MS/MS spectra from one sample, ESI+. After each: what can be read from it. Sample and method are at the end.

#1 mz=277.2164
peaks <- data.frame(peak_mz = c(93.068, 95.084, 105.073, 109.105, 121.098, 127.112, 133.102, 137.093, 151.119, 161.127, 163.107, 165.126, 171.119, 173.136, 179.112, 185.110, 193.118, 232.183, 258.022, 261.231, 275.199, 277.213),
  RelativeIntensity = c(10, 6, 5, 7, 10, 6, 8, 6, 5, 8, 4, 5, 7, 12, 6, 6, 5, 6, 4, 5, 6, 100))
Tentative composition C18H29O2+. Retention 313 s.

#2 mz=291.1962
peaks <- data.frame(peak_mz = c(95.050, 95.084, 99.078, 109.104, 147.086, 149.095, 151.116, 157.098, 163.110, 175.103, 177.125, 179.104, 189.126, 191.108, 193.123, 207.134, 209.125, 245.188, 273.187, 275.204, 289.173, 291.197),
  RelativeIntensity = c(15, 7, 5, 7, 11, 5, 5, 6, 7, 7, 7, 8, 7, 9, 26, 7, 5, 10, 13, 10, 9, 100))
Tentative composition C18H27O3+. Retention 317 s.

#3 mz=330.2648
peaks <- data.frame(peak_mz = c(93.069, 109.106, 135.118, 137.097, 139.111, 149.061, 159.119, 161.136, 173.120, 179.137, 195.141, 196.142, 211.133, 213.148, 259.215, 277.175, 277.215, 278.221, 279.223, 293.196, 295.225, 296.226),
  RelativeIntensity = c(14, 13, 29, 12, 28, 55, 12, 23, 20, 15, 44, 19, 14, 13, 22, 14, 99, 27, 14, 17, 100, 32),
  annotation = c("C7H9+", NA, "C10H15+", "C9H13O+", "C9H15O+", "C9H9O2+", NA, NA, NA, NA, NA, NA, NA, "C12H21O3+", NA, NA, "C18H29O2+ loss of 2 H2O + NH3", NA, NA, NA, "C18H31O3+ loss of H2O + NH3", "C17H30NO3+ loss of CH6O"))
Tentative composition C18H36NO4+. Retention 317 s.

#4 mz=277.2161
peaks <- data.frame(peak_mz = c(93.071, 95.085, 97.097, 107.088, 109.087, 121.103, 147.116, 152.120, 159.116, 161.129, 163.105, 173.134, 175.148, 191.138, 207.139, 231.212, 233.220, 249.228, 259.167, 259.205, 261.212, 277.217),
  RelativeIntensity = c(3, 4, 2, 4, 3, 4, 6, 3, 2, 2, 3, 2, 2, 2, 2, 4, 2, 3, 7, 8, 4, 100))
The ion is C18H29O2+. Retention 318 s.

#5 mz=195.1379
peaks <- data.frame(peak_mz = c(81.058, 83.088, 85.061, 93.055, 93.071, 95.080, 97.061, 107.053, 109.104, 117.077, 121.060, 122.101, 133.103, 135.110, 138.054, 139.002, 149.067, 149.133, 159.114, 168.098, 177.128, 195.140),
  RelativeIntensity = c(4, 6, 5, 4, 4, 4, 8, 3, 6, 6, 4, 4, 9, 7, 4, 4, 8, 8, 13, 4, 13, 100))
C12H19O2+; most likely C12H18O2 as [M+H]+. No structure assigned. Retention 318 s.

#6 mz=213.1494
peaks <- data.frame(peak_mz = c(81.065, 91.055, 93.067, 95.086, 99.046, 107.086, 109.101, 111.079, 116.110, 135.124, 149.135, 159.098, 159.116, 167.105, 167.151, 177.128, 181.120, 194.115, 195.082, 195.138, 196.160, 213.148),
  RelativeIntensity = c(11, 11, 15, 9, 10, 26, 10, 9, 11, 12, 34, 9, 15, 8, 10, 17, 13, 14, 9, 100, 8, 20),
  annotation = c(NA, "C7H7+", NA, "C7H11+", NA, "C8H11+", "C8H13+", "C7H11O+", NA, NA, NA, NA, "C12H15+ loss of 3 H2O", "C10H15O2+ loss of C2H6O", NA, "C12H17O+ loss of 2 H2O", NA, NA, NA, "C12H19O2+ loss of H2O", NA, "precursor"))
Tentative composition C12H21O3+. Retention 318 s.

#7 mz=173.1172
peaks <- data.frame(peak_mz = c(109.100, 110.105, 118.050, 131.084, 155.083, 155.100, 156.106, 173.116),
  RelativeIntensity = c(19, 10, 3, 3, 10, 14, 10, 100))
Tentative composition C9H17O3+. Retention 320 s.

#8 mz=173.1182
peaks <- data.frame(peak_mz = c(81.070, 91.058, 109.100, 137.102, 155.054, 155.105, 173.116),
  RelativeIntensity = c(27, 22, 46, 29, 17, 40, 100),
  annotation = c("C6H9+ loss of C3H8O3", NA, "C8H13+ loss of CH2O2 + H2O", NA, NA, "C9H15O2+ loss of H2O", "precursor"))
C9H17O3+; most likely C9H16O3 as [M+H]+. No structure assigned. This scan alone may not settle the call. Retention 322 s.
Structure candidates for C9H16O3 [M+H]+, most likely first: Hexacyclonate, O=C(O)CC1(CO)CCCCC1 (0.11); 8-oxo-nonanoic acid, CC(=O)CCCCCCC(=O)O (0.04); FA 9:1+1O, O=CCCCCCCCC(=O)O (0.03); other (0.82)

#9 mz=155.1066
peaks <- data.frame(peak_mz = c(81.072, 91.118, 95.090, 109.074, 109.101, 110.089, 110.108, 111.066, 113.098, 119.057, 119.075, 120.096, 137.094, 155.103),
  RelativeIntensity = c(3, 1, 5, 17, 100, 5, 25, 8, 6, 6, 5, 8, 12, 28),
  annotation = c(NA, NA, NA, NA, "C8H13+ loss of CH2O2", NA, NA, NA, NA, NA, NA, NA, NA, NA))
The ion is C9H15O2+. This scan alone may not settle the call. Retention 323 s.

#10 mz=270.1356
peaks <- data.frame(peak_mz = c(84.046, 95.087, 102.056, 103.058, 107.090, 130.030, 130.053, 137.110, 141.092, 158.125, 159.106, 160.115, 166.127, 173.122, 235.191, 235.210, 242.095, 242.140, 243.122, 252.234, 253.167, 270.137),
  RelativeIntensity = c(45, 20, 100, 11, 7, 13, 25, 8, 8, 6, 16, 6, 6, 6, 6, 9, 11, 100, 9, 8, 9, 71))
Neutral losses: CO to 242.140. Low-mass fragments fit 102.056 C4H8NO2+, 95.087 C7H11+, 84.046 C4H6NO+. Retention 330 s.

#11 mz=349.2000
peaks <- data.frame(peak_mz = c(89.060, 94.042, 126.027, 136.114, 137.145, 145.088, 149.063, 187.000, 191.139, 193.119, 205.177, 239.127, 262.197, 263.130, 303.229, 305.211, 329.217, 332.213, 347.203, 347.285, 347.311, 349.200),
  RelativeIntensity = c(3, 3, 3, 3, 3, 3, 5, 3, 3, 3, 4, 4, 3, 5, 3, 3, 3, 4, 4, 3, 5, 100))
Tentative composition C18H30NaO5+. This ion alone may not settle the call. Retention 330 s.

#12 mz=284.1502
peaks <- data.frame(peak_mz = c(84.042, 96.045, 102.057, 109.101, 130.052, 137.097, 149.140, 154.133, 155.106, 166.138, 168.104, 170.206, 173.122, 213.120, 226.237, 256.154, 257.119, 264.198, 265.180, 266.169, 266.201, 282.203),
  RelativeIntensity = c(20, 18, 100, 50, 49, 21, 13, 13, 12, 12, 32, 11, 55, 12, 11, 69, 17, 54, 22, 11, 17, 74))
Low-mass fragments fit 149.140 C5H17N4O+, 102.057 C4H8NO2+. Retention 331 s.

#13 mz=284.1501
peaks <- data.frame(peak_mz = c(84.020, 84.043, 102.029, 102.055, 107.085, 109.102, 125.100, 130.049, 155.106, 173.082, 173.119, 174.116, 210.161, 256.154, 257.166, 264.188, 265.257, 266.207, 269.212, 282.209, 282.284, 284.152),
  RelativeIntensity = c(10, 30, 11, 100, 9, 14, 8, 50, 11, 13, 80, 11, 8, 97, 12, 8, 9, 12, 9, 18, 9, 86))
Neutral losses: CO to 256.154, C5H7NO3 to 155.106. Low-mass fragments fit 109.102 C8H13+, 102.055 C4H8NO2+. Tentative formulas, best first: C14H22NO5+ (score 0.26, explains 67%). Retention 333 s.

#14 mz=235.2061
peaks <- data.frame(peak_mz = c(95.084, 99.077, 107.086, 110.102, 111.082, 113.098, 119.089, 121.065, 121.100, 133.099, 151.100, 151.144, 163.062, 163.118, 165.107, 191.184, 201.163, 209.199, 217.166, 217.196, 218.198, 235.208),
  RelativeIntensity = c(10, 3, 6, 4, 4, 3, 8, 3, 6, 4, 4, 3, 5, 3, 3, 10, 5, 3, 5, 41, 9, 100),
  annotation = c("C7H11+", NA, "C8H11+", NA, "C7H11O+", NA, NA, "C8H9O+", "C9H13+", NA, NA, NA, NA, NA, NA, NA, "C15H21+ loss of CH6O", NA, NA, "C16H25+ loss of H2O", NA, "precursor"))
Tentative composition C16H27O+. Retention 334 s.

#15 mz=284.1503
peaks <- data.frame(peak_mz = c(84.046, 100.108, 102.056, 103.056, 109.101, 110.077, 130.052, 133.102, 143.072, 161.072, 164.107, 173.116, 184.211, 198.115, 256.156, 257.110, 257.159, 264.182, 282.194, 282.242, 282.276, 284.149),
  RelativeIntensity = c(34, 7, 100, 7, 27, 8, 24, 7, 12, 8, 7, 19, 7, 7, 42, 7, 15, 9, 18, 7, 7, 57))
Neutral losses: CO to 256.156. Low-mass fragments fit 133.102 C10H13+, 102.056 C4H8NO2+, 84.046 C4H6NO+. Tentative formulas, best first: C14H22NO5+ (score 0.49, explains 58%). Retention 334 s.

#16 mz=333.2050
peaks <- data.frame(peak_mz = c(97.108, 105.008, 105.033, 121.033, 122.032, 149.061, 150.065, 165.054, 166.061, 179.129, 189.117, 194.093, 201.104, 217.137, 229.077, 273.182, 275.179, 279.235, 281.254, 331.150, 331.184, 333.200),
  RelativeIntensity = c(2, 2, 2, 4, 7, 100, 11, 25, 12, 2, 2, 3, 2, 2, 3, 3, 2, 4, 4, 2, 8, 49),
  annotation = c(NA, NA, NA, NA, NA, "C9H9O2+", NA, "C9H9O3+", NA, NA, NA, NA, NA, NA, NA, NA, NA, NA, NA, NA, NA, NA))
Tentative composition C20H29O4+. This scan alone may not settle the call. Retention 334 s.

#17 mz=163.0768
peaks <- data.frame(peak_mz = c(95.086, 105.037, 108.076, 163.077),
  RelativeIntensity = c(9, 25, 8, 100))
The ion is C10H11O2+. This scan alone may not settle the call. Retention 334 s.

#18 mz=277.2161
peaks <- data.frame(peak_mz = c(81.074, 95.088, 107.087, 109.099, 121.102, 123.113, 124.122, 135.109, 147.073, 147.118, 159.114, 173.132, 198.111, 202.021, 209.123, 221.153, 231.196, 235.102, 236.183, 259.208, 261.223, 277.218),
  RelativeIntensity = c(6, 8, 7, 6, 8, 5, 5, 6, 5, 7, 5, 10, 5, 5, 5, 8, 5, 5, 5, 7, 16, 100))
The ion is C18H29O2+. Retention 335 s.

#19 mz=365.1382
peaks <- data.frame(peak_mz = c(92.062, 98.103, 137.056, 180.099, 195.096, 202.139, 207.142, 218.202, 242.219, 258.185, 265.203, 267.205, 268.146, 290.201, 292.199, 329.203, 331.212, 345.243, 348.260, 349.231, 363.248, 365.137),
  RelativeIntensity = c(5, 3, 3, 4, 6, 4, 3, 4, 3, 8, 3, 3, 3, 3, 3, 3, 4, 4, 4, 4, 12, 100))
Tentative composition C20H22NaO5+. This ion alone may not settle the call. Retention 337 s.

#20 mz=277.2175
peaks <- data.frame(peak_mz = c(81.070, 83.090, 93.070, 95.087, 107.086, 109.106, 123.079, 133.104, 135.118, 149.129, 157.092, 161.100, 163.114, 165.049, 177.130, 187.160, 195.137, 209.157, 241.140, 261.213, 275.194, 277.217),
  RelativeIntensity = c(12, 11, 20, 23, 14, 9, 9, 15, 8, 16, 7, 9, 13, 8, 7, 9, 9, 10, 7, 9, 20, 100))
Tentative composition C18H29O2+. Retention 337 s.

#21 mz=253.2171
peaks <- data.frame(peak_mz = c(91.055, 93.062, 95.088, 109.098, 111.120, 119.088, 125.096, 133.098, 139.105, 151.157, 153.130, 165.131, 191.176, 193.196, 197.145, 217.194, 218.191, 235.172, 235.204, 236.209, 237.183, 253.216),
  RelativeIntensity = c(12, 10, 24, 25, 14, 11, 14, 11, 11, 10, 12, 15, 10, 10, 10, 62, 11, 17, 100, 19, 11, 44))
Tentative composition C16H29O2+. Retention 337 s.

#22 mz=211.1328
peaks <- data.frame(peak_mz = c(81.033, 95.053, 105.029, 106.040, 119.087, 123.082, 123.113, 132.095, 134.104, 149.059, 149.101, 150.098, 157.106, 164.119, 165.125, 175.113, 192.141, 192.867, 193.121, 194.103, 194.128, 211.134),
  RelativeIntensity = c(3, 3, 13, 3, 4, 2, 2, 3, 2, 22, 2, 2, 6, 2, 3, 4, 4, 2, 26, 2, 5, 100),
  annotation = c("C5H5O+", NA, NA, NA, "C9H11+ loss of C3H8O3", NA, NA, NA, NA, "C9H9O2+ loss of C3H10O", NA, NA, NA, NA, NA, "C12H15O+ loss of 2 H2O", NA, NA, "C12H17O2+ loss of H2O", NA, NA, "precursor"))
Tentative composition C12H19O3+. Retention 340 s.

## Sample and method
Species: Homo sapiens
Acquired on: maXis
Run details: clinical group: deceased; treatment: decomposition of donor body outdoors; extract: 80% methanol; method: reverse phase C18, positive ESI, maXis II; material: skin swab
Dataset: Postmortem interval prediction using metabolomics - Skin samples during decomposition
